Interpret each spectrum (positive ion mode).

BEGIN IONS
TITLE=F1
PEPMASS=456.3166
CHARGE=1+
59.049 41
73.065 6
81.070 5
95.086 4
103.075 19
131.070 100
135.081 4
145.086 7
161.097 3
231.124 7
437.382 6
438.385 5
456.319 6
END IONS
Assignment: Ion C21H46NO9+, likely [M+NH4]+ of C21H42O9; structure open. A better scan would help confirm this. Observed at 711 s.
Fragment ions: 59.049: C3H7O+ | 73.065: C4H9O+ | 81.070: C6H9+ | 95.086: C7H11+ | 103.075: C5H11O2+ | 131.070: C6H11O3+ | 135.081: C9H11O+ | 145.086: C7H13O3+ | 456.319: C21H46NO9+ precursor
Ranked candidates for C21H42O9 [M+NH4]+: 0.14 CC(O)COC(C)COC(C)COC(C)COC(C)COC(C)COC(C)C(=O)O (in silico) | 0.04 CC(O)COC(C)COC(C)COC(C)COC(C)COC(C)COCCC(=O)O | 0.82 not listed

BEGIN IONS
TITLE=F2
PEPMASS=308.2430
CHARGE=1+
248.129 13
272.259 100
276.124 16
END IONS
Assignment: Ion formula probably C15H34NO5+. Another ion of the same compound would help confirm this. Observed at 707 s.

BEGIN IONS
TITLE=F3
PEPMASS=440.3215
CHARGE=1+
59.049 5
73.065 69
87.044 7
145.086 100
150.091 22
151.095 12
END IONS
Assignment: Ion formula probably C21H46NO8+. Observed at 748 s.
Fragment ions: 59.049: C3H7O+ | 73.065: C4H9O+ | 87.044: C4H7O2+ | 145.086: C7H13O3+ | 150.091: C9H12NO+

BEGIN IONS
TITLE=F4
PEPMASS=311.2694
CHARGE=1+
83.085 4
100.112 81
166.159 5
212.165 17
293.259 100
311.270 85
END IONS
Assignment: [M+H]+ of C18H34N2O2; best candidate, uncertain: 1,8-diazacycloicosane-9,20-dione, O=C1CCCCCCCCCCC(=O)NCCCCCCN1. Observed at 685 s.
Fragment ions: 100.112: C6H14N+ | 166.159: C11H20N+ (loss of C7H15NO2) | 212.165: C12H22NO2+ (loss of C6H13N) | 293.259: C18H33N2O+ (loss of H2O) | 311.270: C18H35N2O2+ precursor
Ranked candidates for C18H34N2O2 [M+H]+: 0.52 1,8-diazacycloicosane-9,20-dione, O=C1CCCCCCCCCCC(=O)NCCCCCCN1 | 0.48 not listed

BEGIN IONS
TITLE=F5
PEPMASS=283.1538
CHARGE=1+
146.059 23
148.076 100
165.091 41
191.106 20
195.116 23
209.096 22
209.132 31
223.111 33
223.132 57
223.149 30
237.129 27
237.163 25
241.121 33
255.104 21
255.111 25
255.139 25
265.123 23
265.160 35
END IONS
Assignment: Reads as calcium adduct ion (CaC10H26N3O2Na+). Observed at 742 s.

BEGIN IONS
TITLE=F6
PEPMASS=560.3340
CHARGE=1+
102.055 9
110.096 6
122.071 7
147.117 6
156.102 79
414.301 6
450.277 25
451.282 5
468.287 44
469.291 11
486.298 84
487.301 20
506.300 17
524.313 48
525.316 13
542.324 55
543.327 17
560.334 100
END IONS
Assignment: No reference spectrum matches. Formula candidates: C31H42N7O3+ (83% of fragment height). Neutral losses: H2O to 542.324, 2 H2O to 524.313. By mass alone: 156.102 C8H14NO2+, 147.117 C11H15+, 122.071 C6H8N3+, 110.096 C7H12N+, 102.055 C4H8NO2+. Observed at 699 s.

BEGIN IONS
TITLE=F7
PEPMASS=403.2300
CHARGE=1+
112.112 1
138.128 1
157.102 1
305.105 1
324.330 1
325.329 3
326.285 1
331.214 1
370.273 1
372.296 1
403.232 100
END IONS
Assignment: Ion formula probably C24H35O3S+. A better scan would help confirm this. Observed at 664 s.

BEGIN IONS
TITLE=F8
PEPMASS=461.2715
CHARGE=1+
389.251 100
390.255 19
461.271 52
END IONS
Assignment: Ion C21H42NaO9+, likely [M+Na]+ of C21H42O9; structure open. Observed at 705 s.
Fragment ions: 389.251: C18H38NaO7+ (loss of C3H4O2) | 461.271: C21H42NaO9+ precursor
Ranked candidates for C21H42O9 [M+Na]+: 0.24 CC(O)COC(C)COC(C)COC(C)COC(C)COC(C)COCCC(=O)O | 0.11 CC(O)COC(C)COC(C)COC(C)COC(C)COC(C)COC(C)C(=O)O (in silico) | 0.65 not listed

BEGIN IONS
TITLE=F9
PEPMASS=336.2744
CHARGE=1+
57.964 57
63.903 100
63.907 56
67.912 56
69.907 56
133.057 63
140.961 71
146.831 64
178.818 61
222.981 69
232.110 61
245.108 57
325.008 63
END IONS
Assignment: Composition C17H38NO5+; not identified further. A better scan would help confirm this. Observed at 706 s.

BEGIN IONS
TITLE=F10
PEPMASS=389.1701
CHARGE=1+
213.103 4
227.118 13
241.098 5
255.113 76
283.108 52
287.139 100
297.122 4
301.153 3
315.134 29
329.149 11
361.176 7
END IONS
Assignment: Ion C20H25N2O6+, likely [M+H]+ of C20H24N2O6; structure open. Observed at 743 s.
Fragment ions: 227.118: C14H15N2O+ (loss of C6H10O5) | 255.113: C15H15N2O2+ (loss of C5H10O4) | 283.108: C16H15N2O3+ (loss of C4H10O3) | 287.139: C16H19N2O3+ (loss of C4H6O3) | 315.134: C17H19N2O4+ (loss of C3H6O2) | 329.149: C18H21N2O4+ (loss of C2H4O2) | 361.176: C19H25N2O5+ (loss of CO)

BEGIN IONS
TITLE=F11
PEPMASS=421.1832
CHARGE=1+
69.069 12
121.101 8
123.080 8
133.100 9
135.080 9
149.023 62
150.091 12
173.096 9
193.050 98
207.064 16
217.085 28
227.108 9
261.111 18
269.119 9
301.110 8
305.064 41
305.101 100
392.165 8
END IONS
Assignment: Ion C20H30NaO8+, likely [M+Na]+ of C20H30O8; structure open. Likely class: Benzene and substituted derivatives. Observed at 740 s.
Fragment ions: 69.069: C5H9+ | 121.101: C9H13+ | 123.080: C8H11O+ | 133.100: C10H13+ | 135.080: C9H11O+ | 149.023: C8H5O3+ | 173.096: C12H13O+ | 193.050: C10H9O4+ | 207.064: C11H11O4+ | 217.085: C13H13O3+
Ranked candidates for C20H30O8 [M+Na]+: 0.16 bis[2-(2-ethoxyethoxy)ethyl] benzene-1,2-dicarboxylate, CCOCCOCCOC(=O)c1ccccc1C(=O)OCCOCCOCC | 0.09 bis[2-(2-ethoxyethoxy)ethyl] benzene-1,3-dicarboxylate, CCOCCOCCOC(=O)c1cccc(C(=O)OCCOCCOCC)c1 | 0.08 bis[2-(2-ethoxyethoxy)ethyl] benzene-1,4-dicarboxylate, CCOCCOCCOC(=O)c1ccc(C(=O)OCCOCCOCC)cc1 | 0.05 bis[1-(1-ethoxyethoxy)ethyl] benzene-1,4-dicarboxylate, CCOC(C)OC(C)OC(=O)c1ccc(C(=O)OC(C)OC(C)OCC)cc1 | 0.04 bis[2,2-bis(hydroxymethyl)butyl] benzene-1,4-dicarboxylate, CCC(CO)(CO)COC(=O)c1ccc(C(=O)OCC(CC)(CO)CO)cc1 | 0.58 not listed

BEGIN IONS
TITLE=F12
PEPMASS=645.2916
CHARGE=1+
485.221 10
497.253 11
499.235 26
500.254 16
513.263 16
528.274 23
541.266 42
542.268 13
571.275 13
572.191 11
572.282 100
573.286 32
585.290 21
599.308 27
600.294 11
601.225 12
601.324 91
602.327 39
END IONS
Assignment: Composition C35H41N4O8+; not identified further. A better scan would help confirm this. Observed at 676 s.

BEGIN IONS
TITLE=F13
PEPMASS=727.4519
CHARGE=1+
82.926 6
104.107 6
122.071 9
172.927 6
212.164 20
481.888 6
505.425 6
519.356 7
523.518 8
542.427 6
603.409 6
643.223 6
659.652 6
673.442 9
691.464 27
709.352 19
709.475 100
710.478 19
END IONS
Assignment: Ion formula probably C41H63N2O9+. A better scan would help confirm this. Observed at 740 s.

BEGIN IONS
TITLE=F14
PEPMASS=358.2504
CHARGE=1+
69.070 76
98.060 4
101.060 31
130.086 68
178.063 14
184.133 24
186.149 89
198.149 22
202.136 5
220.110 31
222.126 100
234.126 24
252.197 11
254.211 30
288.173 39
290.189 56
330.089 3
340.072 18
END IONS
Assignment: Reads as calcium adduct ion (CaC17H38N2O3+). Observed at 677 s.

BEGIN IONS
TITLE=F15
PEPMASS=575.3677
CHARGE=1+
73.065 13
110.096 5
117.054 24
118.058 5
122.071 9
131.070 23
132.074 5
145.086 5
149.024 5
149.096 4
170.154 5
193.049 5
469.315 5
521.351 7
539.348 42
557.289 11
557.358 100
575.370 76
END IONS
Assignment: Ion formula probably C32H51N2O7+. A better scan would help confirm this. Observed at 713 s.
Fragment ions: 73.065: C4H9O+ | 110.096: C7H12N+ | 117.054: C5H9O3+ | 131.070: C6H11O3+ | 145.086: C7H13O3+ | 149.024: C8H5O3+ | 149.096: C10H13O+ | 170.154: C10H20NO+ | 193.049: C10H9O4+ | 469.315: C26H45O7+ (loss of C6H6N2) | 539.348: C32H47N2O5+ (loss of 2 H2O) | 557.358: C32H49N2O6+ (loss of H2O) | 575.370: C32H51N2O7+ precursor

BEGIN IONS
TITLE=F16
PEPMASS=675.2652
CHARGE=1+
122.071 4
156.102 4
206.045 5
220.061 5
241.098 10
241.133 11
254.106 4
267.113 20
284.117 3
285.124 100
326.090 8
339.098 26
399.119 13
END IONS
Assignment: Ion C35H39N4O10+, likely [M+H]+ of C35H38N4O10; structure open. Likely class: Tetrapyrroles and derivatives. Observed at 667 s.
Fragment ions: 206.045: C10H8NO4+ | 220.061: C11H10NO4+ | 241.133: C15H17N2O+ | 267.113: C16H15N2O2+ | 285.124: C16H17N2O3+ | 339.098: C18H15N2O5+ | 399.119: C20H19N2O7+

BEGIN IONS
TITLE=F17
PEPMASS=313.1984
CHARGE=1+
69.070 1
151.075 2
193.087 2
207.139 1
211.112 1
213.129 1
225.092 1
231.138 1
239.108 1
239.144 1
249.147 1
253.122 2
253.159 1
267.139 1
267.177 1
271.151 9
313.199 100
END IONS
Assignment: Composition C15H30NaO5+; not identified further. Another ion of the same compound would help confirm this. Observed at 722 s.

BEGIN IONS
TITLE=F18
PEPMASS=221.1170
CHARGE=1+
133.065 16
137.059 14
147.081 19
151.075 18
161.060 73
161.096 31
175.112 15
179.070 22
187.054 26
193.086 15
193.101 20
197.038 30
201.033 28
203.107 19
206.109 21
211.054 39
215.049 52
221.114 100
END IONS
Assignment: Ion formula probably C13H17O3+. Observed at 662 s.
Fragment ions: 133.065: C9H9O+ (loss of C4H8O2) | 137.059: C8H9O2+ (loss of C5H8O) | 147.081: C10H11O+ (loss of C3H6O2) | 151.075: C9H11O2+ (loss of C4H6O) | 161.060: C10H9O2+ (loss of C3H8O) | 161.096: C11H13O+ (loss of C2H4O2) | 175.112: C12H15O+ (loss of CH2O2) | 179.070: C10H11O3+ (loss of C3H6) | 193.086: C11H13O3+ (loss of C2H4) | 203.107: C13H15O2+ (loss of H2O) | 221.114: C13H17O3+ precursor

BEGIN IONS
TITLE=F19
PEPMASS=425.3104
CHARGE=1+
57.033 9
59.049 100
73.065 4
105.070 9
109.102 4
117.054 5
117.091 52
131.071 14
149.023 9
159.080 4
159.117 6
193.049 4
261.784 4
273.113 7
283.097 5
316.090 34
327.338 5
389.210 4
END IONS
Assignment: Likely PPG (7), CC(O)COC(C)COC(C)COC(C)COC(C)COC(C)COC(C)CO (C21H44O8, [M+H]+). Observed at 682 s.
Fragment ions: 57.033: C3H5O+ | 59.049: C3H7O+ | 73.065: C4H9O+ | 105.070: C8H9+ | 109.102: C8H13+ | 117.054: C5H9O3+ | 117.091: C6H13O2+ | 131.071: C6H11O3+ | 159.117: C12H15+
Ranked candidates for C21H44O8 [M+H]+: 0.75 PPG (7), CC(O)COC(C)COC(C)COC(C)COC(C)COC(C)COC(C)CO | 0.25 not listed

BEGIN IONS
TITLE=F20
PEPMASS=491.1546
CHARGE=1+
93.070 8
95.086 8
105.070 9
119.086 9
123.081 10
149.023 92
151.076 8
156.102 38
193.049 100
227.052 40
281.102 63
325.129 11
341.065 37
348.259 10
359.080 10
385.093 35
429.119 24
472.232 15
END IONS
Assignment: Tentatively O=C(OCCO)c1ccc(C(=O)OCCOC(=O)c2ccc(C(=O)OCCOCCO)cc2)cc1 or a related isomer (C24H26O11, [M+H]+). Likely class: Carboxylic acids and derivatives. A better scan would help confirm this. Observed at 715 s.
Fragment ions: 93.070: C7H9+ | 95.086: C7H11+ | 105.070: C8H9+ | 119.086: C9H11+ | 123.081: C8H11O+ | 149.023: C8H5O3+ | 151.076: C9H11O2+ | 193.049: C10H9O4+ | 281.102: C14H17O6+ | 341.065: C18H13O7+ (loss of C6H14O4) | 385.093: C20H17O8+ (loss of C4H10O3) | 429.119: C22H21O9+ (loss of C2H6O2)
Ranked candidates for C24H26O11 [M+H]+: 0.22 O=C(OCCO)c1ccc(C(=O)OCCOC(=O)c2ccc(C(=O)OCCOCCO)cc2)cc1 | 0.78 not listed

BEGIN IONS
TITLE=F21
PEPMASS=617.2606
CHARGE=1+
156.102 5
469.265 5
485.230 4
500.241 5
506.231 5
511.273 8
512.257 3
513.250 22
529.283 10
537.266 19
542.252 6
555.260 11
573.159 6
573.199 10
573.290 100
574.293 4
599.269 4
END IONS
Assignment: Composition C33H37N4O8+; not identified further. A better scan would help confirm this. Much of the strong signal is not assigned to this ion. Observed at 712 s.

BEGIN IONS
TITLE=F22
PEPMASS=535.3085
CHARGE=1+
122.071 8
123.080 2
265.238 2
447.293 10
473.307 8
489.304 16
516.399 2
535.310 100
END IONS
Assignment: Ion formula probably C24H48NaO11+. Observed at 676 s.
Fragment ions: 123.080: C8H11O+ | 447.293: C21H44NaO8+ (loss of C3H4O3) | 473.307: C23H46NaO8+ (loss of CH2O3) | 489.304: C23H46NaO9+ (loss of CH2O2) | 535.310: C24H48NaO11+ precursor

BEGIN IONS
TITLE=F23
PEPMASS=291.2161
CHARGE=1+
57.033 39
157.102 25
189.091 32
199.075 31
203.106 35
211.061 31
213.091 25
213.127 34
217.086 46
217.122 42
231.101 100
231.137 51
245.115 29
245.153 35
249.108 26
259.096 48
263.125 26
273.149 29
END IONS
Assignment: Ion formula probably C15H31O5+. A better scan would help confirm this. Much of the strong signal is not assigned to this ion. Observed at 719 s.

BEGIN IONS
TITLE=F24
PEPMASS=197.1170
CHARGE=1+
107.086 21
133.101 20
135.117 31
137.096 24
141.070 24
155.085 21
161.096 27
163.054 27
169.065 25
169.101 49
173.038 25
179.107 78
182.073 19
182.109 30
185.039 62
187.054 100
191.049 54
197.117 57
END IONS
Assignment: Composition C11H17O3+; not identified further. Observed at 672 s.

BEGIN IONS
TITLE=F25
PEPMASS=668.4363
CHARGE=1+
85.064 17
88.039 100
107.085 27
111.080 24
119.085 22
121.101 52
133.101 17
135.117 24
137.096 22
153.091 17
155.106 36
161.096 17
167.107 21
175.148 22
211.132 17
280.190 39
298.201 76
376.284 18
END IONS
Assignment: Ion formula probably C36H62NO10+. Observed at 694 s.
Fragment ions: 85.064: C5H9O+ | 88.039: C3H6NO2+ | 107.085: C8H11+ | 111.080: C7H11O+ | 119.085: C9H11+ | 121.101: C9H13+ | 133.101: C10H13+ | 135.117: C10H15+ | 137.096: C9H13O+ | 153.091: C9H13O2+ | 155.106: C9H15O2+ | 161.096: C11H13O+ | 167.107: C10H15O2+ | 175.148: C13H19+ | 211.132: C12H19O3+ | 280.190: C16H26NO3+ | 298.201: C16H28NO4+ | 376.284: C23H38NO3+

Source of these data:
Source given for the study: environmental samples
Acquired on: Q Exactive
Study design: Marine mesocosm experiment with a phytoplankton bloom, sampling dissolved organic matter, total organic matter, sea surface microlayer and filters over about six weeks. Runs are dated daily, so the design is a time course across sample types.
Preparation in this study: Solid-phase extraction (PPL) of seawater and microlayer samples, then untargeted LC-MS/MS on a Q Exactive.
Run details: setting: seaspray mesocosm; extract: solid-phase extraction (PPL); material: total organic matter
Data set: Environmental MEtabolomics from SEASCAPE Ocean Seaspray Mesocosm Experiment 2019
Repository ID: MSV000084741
